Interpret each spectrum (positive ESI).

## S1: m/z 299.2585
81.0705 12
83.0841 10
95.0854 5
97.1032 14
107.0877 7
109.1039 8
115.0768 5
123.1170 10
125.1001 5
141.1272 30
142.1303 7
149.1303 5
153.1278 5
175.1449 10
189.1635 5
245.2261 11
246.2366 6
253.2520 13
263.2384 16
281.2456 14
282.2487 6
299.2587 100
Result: The ion is C18H35O3+. This scan alone may not settle the call. RT 397 s.

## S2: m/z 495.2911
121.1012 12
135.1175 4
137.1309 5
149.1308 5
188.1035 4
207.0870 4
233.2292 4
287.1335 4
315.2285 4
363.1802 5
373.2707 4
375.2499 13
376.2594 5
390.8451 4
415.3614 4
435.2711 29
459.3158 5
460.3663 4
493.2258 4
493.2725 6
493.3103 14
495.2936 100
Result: Best ion formula, uncertain: C25H44NaO8+. This scan alone may not settle the call. RT 399 s.

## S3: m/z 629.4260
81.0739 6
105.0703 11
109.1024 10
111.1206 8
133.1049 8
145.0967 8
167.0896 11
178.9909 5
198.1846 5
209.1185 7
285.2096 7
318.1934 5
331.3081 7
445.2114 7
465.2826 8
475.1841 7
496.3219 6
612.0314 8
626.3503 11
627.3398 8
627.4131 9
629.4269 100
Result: Best ion formula, uncertain: C34H61O10+. This scan alone may not settle the call. RT 403 s.

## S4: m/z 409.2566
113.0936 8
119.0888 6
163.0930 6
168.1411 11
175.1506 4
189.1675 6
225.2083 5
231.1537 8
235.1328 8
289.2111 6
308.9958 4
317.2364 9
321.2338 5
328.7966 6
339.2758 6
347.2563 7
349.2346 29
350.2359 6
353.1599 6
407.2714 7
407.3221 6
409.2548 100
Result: Best ion formula, uncertain: C21H38NaO6+. RT 399 s.

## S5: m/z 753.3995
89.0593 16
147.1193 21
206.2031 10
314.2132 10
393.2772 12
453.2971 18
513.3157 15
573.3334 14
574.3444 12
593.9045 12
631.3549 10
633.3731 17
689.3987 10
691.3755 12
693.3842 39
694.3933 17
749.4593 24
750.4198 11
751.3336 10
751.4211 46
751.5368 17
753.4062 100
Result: Neutral losses: C6H12O6 to 573.3334. Fragments with one fitting formula: 89.0593 C4H9O2+. Often a marker: 89.0593 (polyethylene glycol unit); isomers are possible. No confident formula. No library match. RT 399 s.

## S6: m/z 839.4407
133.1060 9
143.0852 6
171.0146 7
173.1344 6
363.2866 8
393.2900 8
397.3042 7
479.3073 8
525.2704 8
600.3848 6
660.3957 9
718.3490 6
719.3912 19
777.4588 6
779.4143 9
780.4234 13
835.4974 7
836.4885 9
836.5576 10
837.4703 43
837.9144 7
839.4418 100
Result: Best ion formula, uncertain: C41H68NaO16+. This scan alone may not settle the call. RT 402 s.

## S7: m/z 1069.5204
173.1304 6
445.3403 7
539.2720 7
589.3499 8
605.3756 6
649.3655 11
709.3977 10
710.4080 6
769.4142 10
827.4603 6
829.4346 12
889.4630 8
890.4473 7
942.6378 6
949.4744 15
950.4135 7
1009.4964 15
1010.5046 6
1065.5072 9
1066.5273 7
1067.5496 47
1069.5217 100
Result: Best ion formula, uncertain: C51H82NaO22+. RT 401 s.
Assigned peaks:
445.3403 C30H46NaO+
589.3499 C35H50NaO6+
605.3756 C27H57O14+
1009.4964 C49H78NaO20+
1069.5217 C51H82NaO22+ precursor

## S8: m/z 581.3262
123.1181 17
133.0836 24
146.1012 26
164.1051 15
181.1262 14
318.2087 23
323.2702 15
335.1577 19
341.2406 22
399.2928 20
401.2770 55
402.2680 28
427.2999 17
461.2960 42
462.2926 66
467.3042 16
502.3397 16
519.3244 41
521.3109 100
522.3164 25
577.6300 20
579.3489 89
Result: No confident formula. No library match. RT 400 s.

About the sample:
Species: Homo sapiens
Acquired on: maXis
Study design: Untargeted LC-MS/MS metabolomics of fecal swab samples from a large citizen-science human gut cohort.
Clinical group: healthy
Extract: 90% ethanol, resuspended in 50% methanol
Material: feces
Data set: AmericanGut3K dataset
Tags: Fecal
MassIVE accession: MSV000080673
